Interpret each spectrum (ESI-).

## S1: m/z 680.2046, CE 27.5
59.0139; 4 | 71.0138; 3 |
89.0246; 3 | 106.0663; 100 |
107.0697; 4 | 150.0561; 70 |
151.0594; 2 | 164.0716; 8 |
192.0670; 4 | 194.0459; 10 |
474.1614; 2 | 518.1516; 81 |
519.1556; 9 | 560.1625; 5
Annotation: Low-mass fragments fit 150.0561 C8H8NO2-, 106.0663 C7H8N-.

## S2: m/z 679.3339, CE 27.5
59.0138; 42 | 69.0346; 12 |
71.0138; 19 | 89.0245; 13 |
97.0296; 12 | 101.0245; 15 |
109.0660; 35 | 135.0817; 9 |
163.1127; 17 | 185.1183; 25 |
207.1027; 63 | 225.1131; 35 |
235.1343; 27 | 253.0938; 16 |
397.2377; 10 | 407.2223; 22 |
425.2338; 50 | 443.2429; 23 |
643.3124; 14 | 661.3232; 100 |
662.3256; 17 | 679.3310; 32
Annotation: Tentative composition C35H51O13-.
Peak assignments: 679.3310 = precursor; 661.3232 = C35H49O12- (H2O lost); 425.2338 = C26H33O5-; 253.0938 = C9H17O8-; 235.1343 = C14H19O3-; 225.1131 = C12H17O4-; 207.1027 = C12H15O3-; 185.1183 = C10H17O3-; 163.1127 = C11H15O-; 135.0817 = C9H11O-; 109.0660 = C7H9O-; 101.0245 = C4H5O3-; 97.0296 = C5H5O2-; 89.0245 = C3H5O3-; 71.0138 = C3H3O2-; 69.0346 = C4H5O-; 59.0138 = C2H3O2-

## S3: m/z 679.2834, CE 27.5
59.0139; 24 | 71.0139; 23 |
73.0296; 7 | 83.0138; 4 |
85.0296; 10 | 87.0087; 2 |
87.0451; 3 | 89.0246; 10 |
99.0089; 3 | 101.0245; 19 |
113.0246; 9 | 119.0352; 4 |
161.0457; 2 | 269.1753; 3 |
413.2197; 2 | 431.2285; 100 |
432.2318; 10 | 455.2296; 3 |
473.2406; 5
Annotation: C30H47O17-; most likely C30H48O17 as [M-H]-. No structure assigned.

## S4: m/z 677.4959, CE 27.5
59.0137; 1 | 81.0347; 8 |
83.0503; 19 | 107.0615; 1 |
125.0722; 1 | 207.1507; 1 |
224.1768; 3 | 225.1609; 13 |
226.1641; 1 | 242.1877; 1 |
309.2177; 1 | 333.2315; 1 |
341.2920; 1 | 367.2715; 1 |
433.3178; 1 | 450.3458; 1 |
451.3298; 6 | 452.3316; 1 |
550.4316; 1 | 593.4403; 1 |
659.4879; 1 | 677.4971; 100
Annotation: Tentative composition C36H65N6O6-.
Peak assignments: 677.4971 = precursor; 659.4879 = C36H63N6O5- (H2O lost); 593.4403 = C31H57N6O5- (C5H8O lost); 451.3298 = C24H43N4O4-; 450.3458 = C24H44N5O3-; 367.2715 = C19H35N4O3-; 333.2315 = C18H29N4O2-; 242.1877 = C12H24N3O2-; 225.1609 = C12H21N2O2-; 224.1768 = C12H22N3O-; 207.1507 = C12H19N2O-; 125.0722 = C6H9N2O-; 83.0503 = C5H7O-; 81.0347 = C5H5O-

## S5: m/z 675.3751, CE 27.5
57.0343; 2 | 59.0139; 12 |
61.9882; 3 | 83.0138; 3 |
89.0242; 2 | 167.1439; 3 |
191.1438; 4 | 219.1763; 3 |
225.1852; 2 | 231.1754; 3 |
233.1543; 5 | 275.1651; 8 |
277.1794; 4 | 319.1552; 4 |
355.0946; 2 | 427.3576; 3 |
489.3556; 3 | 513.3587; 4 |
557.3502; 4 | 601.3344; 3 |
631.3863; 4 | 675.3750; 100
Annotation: Tentative composition C37H55O11-.
Peak assignments: 675.3750 = precursor; 631.3863 = C36H55O9- (CO2 lost); 557.3502 = C33H49O7- (C4H6O4 lost); 513.3587 = C32H49O5- (C5H6O6 lost); 319.1552 = C18H23O5-; 231.1754 = C16H23O-; 219.1763 = C15H23O-; 191.1438 = C13H19O-; 167.1439 = C11H19O-; 89.0242 = C3H5O3-; 83.0138 = C4H3O2-; 59.0139 = C2H3O2-; 57.0343 = C3H5O-

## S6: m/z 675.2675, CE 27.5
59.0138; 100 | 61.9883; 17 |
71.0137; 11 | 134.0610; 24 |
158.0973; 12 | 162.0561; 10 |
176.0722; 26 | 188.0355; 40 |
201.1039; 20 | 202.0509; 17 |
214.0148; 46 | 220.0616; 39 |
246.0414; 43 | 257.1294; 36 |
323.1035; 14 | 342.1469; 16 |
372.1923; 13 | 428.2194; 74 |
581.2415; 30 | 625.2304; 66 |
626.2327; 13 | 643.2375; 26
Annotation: Low-mass fragments fit 71.0137 C3H3O2-, 59.0138 C2H3O2-.

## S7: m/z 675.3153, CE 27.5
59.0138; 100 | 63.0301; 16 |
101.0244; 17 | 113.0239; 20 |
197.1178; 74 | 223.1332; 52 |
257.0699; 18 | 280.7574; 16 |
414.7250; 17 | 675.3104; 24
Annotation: Low-mass fragments fit 101.0244 C4H5O3-, 59.0138 C2H3O2-.

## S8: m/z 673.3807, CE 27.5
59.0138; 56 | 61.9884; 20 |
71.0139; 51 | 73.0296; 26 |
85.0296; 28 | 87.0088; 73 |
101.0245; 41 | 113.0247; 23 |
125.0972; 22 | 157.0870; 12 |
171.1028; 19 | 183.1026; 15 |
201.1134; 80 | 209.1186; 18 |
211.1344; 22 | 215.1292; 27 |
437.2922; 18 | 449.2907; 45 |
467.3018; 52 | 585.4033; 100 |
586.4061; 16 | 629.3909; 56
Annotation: Tentative composition C34H57O13-.
Peak assignments: 629.3909 = C33H57O11- (CO2 lost); 585.4033 = C32H57O9- (C2O4 lost); 467.3018 = C26H43O7-; 437.2922 = C25H41O6-; 215.1292 = C11H19O4-; 211.1344 = C12H19O3-; 209.1186 = C12H17O3-; 201.1134 = C10H17O4-; 183.1026 = C10H15O3-; 171.1028 = C9H15O3-; 157.0870 = C8H13O3-; 125.0972 = C8H13O-; 113.0247 = C5H5O3-; 101.0245 = C4H5O3-; 87.0088 = C3H3O3-; 85.0296 = C4H5O2-; 73.0296 = C3H5O2-; 71.0139 = C3H3O2-; 59.0138 = C2H3O2-

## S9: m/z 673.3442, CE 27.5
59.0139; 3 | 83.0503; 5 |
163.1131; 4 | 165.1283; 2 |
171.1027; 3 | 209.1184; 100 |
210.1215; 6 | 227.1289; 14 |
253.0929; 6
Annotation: Likely the lipid MGDG 24:4;O4 (C33H54O14, [M-H]-).
Peak assignments: 253.0929 = C9H17O8-; 227.1289 = C12H19O4-; 209.1184 = C12H17O3-; 83.0503 = C5H7O-

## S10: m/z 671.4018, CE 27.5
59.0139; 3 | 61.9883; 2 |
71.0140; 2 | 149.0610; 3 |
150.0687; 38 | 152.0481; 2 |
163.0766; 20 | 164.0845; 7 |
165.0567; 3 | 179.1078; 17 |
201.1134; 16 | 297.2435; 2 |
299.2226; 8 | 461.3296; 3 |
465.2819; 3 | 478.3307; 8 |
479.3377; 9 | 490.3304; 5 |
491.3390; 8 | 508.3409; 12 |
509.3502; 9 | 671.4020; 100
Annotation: Precursor loses C6H10O5 to 509.3502, C6H12O6 to 491.3390. Low-mass fragments fit 71.0140 C3H3O2-, 59.0139 C2H3O2-.

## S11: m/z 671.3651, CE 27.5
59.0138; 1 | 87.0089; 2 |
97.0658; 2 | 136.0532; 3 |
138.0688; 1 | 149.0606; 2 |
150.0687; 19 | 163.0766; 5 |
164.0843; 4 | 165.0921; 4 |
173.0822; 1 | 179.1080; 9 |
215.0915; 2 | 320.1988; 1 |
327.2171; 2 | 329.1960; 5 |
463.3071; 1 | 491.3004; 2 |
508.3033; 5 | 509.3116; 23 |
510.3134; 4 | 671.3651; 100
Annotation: C34H55O13-; most likely C34H56O13 as [M-H]-. No structure assigned.
Peak assignments: 671.3651 = precursor; 463.3071 = C27H43O6-; 179.1080 = C11H15O2-; 173.0822 = C8H13O4-; 165.0921 = C10H13O2-; 164.0843 = C10H12O2-•; 163.0766 = C10H11O2-; 150.0687 = C9H10O2-•; 149.0606 = C9H9O2-; 136.0532 = C8H8O2-•; 97.0658 = C6H9O-; 87.0089 = C3H3O3-; 59.0138 = C2H3O2-

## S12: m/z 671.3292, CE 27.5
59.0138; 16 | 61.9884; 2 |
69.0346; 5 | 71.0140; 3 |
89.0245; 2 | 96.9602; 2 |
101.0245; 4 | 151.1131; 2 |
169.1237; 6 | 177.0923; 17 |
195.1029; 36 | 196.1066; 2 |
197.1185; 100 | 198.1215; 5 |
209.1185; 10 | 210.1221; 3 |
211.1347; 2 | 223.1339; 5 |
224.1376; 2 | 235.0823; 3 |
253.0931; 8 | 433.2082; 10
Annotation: Tentative composition C33H51O14-.
Peak assignments: 433.2082 = C20H33O10-; 253.0931 = C9H17O8-; 223.1339 = C13H19O3-; 209.1185 = C12H17O3-; 197.1185 = C11H17O3-; 195.1029 = C11H15O3-; 177.0923 = C11H13O2-; 169.1237 = C10H17O2-; 101.0245 = C4H5O3-; 69.0346 = C4H5O-; 59.0138 = C2H3O2-

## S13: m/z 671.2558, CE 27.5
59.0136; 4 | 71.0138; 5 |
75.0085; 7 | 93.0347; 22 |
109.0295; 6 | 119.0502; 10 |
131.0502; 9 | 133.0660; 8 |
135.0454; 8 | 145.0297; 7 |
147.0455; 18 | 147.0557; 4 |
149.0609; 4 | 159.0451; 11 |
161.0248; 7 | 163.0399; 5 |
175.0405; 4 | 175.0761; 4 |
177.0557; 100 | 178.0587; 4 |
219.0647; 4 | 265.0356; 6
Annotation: Tentative composition C31H43O16-.
Peak assignments: 265.0356 = C12H9O7-; 177.0557 = C10H9O3-; 175.0405 = C10H7O3-; 163.0399 = C9H7O3-; 161.0248 = C9H5O3-; 159.0451 = C10H7O2-; 149.0609 = C9H9O2-; 147.0455 = C9H7O2-; 145.0297 = C9H5O2-; 135.0454 = C8H7O2-; 133.0660 = C9H9O-; 131.0502 = C9H7O-; 119.0502 = C8H7O-; 109.0295 = C6H5O2-; 93.0347 = C6H5O-; 75.0085 = C2H3O3-; 71.0138 = C3H3O2-; 59.0136 = C2H3O2-

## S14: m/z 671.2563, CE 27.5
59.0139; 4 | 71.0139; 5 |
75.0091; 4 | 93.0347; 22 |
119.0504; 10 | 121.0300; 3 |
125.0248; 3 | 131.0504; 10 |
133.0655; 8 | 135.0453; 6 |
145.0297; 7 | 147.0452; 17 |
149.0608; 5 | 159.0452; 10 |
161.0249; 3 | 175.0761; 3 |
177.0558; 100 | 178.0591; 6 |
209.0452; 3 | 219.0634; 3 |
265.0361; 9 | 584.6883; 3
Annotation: Tentative composition C31H43O16-.
Peak assignments: 265.0361 = C12H9O7-; 177.0558 = C10H9O3-; 159.0452 = C10H7O2-; 149.0608 = C9H9O2-; 147.0452 = C9H7O2-; 145.0297 = C9H5O2-; 135.0453 = C8H7O2-; 133.0655 = C9H9O-; 131.0504 = C9H7O-; 119.0504 = C8H7O-; 93.0347 = C6H5O-; 75.0091 = C2H3O3-; 71.0139 = C3H3O2-; 59.0139 = C2H3O2-

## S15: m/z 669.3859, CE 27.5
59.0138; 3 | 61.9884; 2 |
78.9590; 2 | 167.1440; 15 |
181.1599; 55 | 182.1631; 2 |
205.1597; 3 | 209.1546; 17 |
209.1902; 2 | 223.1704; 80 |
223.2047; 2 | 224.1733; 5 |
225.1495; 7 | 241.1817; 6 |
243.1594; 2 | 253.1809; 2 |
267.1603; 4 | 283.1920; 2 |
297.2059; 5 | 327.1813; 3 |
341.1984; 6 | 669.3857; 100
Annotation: Tentative composition C35H57O12-.
Peak assignments: 669.3857 = precursor; 341.1984 = C18H29O6-; 267.1603 = C15H23O4-; 241.1817 = C14H25O3-; 225.1495 = C13H21O3-; 223.1704 = C14H23O2-; 209.1546 = C13H21O2-; 205.1597 = C14H21O-; 181.1599 = C12H21O-; 167.1440 = C11H19O-; 59.0138 = C2H3O2-

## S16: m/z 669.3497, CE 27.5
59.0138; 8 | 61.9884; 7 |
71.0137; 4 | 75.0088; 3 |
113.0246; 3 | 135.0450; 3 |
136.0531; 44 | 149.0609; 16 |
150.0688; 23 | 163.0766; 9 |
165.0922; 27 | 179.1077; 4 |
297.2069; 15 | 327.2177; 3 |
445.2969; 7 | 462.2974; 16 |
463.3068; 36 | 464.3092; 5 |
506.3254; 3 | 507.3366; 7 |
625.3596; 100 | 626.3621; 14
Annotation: C34H53O13-; most likely C34H54O13 as [M-H]-. No structure assigned.
Peak assignments: 625.3596 = C33H53O11- (CO2 lost); 463.3068 = C27H43O6-; 445.2969 = C27H41O5-; 179.1077 = C11H15O2-; 165.0922 = C10H13O2-; 163.0766 = C10H11O2-; 150.0688 = C9H10O2-•; 149.0609 = C9H9O2-; 136.0531 = C8H8O2-•; 59.0138 = C2H3O2-

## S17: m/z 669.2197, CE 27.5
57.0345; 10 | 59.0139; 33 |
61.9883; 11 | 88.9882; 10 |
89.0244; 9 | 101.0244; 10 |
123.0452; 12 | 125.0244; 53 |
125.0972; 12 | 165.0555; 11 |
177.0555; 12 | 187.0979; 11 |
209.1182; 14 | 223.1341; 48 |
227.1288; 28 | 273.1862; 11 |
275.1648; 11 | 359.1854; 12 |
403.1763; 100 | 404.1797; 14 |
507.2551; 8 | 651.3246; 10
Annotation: Low-mass fragments fit 125.0972 C8H13O-, 125.0244 C6H5O3-, 123.0452 C7H7O2-, 101.0244 C4H5O3-, 89.0244 C3H5O3-, 59.0139 C2H3O2-, 57.0345 C3H5O-.

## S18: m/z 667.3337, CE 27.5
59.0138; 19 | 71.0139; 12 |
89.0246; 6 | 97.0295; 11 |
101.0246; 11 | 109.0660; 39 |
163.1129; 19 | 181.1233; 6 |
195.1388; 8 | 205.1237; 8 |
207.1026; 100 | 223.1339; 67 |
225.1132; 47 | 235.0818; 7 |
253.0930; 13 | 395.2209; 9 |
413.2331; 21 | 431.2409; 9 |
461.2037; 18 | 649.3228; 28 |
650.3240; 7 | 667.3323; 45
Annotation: C34H51O13-; most likely C34H52O13 as [M-H]-. No structure assigned.
Peak assignments: 667.3323 = precursor; 461.2037 = C21H33O11-; 253.0930 = C9H17O8-; 225.1132 = C12H17O4-; 223.1339 = C13H19O3-; 207.1026 = C12H15O3-; 205.1237 = C13H17O2-; 195.1388 = C12H19O2-; 181.1233 = C11H17O2-; 163.1129 = C11H15O-; 109.0660 = C7H9O-; 101.0246 = C4H5O3-; 97.0295 = C5H5O2-; 89.0246 = C3H5O3-; 71.0139 = C3H3O2-; 59.0138 = C2H3O2-

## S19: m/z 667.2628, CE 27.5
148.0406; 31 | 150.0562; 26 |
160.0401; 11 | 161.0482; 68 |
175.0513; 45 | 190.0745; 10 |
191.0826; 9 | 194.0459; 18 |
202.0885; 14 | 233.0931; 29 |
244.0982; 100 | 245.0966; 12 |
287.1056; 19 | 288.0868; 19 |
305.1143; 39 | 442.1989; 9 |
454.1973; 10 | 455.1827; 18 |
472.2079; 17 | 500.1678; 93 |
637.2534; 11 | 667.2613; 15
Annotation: Precursor loses CH2O to 637.2534. Low-mass fragments fit 150.0562 C8H8NO2-, 148.0406 C8H6NO2-.

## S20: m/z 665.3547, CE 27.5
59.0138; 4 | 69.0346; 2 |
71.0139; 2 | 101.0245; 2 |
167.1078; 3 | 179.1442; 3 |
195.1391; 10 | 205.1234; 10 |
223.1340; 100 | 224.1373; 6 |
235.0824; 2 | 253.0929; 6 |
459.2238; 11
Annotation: Tentative composition C35H53O12-.
Peak assignments: 459.2238 = C22H35O10-; 253.0929 = C9H17O8-; 223.1340 = C13H19O3-; 205.1234 = C13H17O2-; 195.1391 = C12H19O2-

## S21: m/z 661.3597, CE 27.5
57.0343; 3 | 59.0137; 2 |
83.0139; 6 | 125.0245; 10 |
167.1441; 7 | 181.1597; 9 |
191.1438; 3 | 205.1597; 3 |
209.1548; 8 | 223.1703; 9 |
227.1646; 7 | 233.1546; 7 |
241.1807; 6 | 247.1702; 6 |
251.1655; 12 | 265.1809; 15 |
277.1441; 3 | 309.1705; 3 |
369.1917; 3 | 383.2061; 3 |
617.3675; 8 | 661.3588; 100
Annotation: Low-mass fragments fit 125.0245 C6H5O3-, 83.0139 C4H3O2-, 59.0137 C2H3O2-, 57.0343 C3H5O-.

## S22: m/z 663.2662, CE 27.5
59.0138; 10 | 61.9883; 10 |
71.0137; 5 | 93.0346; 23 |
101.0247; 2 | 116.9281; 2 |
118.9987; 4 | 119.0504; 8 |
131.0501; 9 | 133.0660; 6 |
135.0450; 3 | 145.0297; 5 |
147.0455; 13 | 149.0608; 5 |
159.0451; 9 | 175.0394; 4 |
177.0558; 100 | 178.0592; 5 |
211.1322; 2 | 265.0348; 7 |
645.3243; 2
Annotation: Tentative composition C33H43O14-.
Peak assignments: 177.0558 = C10H9O3-; 159.0451 = C10H7O2-; 149.0608 = C9H9O2-; 147.0455 = C9H7O2-; 145.0297 = C9H5O2-; 133.0660 = C9H9O-; 131.0501 = C9H7O-; 119.0504 = C8H7O-; 93.0346 = C6H5O-; 71.0137 = C3H3O2-; 59.0138 = C2H3O2-

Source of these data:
Organism listed for the study: Nephrolepis auriculata
Mass spectrometer: Q Exactive
Study: Reference metabolome of Nephrolepis auriculata, several tissues, redundant spectra removed
